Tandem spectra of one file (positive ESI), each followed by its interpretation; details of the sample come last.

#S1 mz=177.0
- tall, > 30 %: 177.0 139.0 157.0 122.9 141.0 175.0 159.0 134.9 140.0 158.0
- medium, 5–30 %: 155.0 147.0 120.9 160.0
Reads as inorganic or metal-containing ion. Estimated probability 0.65. Eluted at 1.6 min.

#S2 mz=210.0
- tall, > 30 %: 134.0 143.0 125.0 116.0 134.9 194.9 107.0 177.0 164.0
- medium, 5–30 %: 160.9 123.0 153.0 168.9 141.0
Reads as inorganic or metal-containing ion. Estimated probability 0.65. Eluted at 1.7 min.

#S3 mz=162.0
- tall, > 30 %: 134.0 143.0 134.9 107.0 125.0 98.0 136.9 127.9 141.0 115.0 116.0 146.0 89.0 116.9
Reads as inorganic or metal-containing ion. Estimated probability 0.80. Eluted at 1.6 min.

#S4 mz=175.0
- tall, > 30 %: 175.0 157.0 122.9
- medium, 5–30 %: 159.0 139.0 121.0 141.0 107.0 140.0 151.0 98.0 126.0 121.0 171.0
Reads as inorganic or metal-containing ion. Estimated probability 0.65. Eluted at 1.6 min.

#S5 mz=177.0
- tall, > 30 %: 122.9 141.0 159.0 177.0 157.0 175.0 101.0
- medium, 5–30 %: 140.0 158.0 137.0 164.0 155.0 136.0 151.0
Reads as inorganic or metal-containing ion. Estimated probability 0.65. Eluted at 1.7 min.

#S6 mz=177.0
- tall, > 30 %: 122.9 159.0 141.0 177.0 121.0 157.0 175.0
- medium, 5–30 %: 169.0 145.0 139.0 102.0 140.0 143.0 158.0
Reads as inorganic or metal-containing ion. Estimated probability 0.80. Eluted at 1.7 min.

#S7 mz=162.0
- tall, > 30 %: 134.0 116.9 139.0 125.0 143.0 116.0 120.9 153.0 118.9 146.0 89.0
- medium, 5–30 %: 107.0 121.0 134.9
Reads as inorganic or metal-containing ion. Estimated probability 0.80. Eluted at 1.6 min.

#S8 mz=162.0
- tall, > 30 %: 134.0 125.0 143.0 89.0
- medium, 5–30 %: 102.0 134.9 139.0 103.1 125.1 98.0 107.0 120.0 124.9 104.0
Reads as inorganic or metal-containing ion. Estimated probability 0.65. Eluted at 1.7 min.

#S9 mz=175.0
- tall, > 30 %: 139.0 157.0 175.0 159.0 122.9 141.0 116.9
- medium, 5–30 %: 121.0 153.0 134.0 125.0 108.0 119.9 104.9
Reads as inorganic or metal-containing ion. Estimated probability 0.65. Eluted at 1.6 min.

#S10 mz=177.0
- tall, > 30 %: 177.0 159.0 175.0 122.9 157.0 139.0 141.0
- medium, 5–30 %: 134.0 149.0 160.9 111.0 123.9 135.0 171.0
Reads as inorganic or metal-containing ion. Estimated probability 0.65. Eluted at 1.7 min.

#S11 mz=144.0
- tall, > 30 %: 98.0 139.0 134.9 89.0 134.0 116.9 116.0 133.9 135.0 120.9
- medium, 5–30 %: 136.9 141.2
Reads as inorganic or metal-containing ion. Estimated probability 0.65. Eluted at 1.6 min.

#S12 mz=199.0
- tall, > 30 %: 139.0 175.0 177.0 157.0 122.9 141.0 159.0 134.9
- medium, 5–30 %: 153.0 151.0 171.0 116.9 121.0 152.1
Reads as inorganic or metal-containing ion. Estimated probability 0.80. Eluted at 1.6 min.

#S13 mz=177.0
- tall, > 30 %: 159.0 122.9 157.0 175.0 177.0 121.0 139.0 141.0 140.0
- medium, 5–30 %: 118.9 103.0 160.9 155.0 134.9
Reads as inorganic or metal-containing ion. Estimated probability 0.65. Eluted at 1.5 min.

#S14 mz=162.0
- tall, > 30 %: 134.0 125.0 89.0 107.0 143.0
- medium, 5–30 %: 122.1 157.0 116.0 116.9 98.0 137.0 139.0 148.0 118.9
Reads as inorganic or metal-containing ion. Estimated probability 0.80. Eluted at 1.5 min.

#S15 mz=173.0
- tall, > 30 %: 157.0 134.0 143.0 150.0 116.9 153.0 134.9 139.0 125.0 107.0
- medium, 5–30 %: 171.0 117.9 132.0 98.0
Reads as inorganic or metal-containing ion. Estimated probability 0.65. Eluted at 1.8 min.

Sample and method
Organism or sample type: Homo sapiens
Acquired on: maXis
Study design: Longitudinal sputum samples from cystic fibrosis patients were profiled by untargeted LC-MS/MS to see how the sputum metabolome changes through pulmonary exacerbation, treatment and stable periods. The design also examines patient-to-patient variation, including one patient followed over several exacerbations.
Preparation in this study: Sputum extracted sequentially with ethyl acetate then methanol, dried and redissolved in methanol. Bruker maXis qTOF, water/acetonitrile gradient with 0.1% formic acid, 840 s run, positive ion data-dependent MS/MS.
Sample metadata: material: sputum; clinical group: cystic fibrosis; method: Bruker maXis qTOF, positive mode, LC-MS/MS; extract: ethyl acetate then methanol
Title: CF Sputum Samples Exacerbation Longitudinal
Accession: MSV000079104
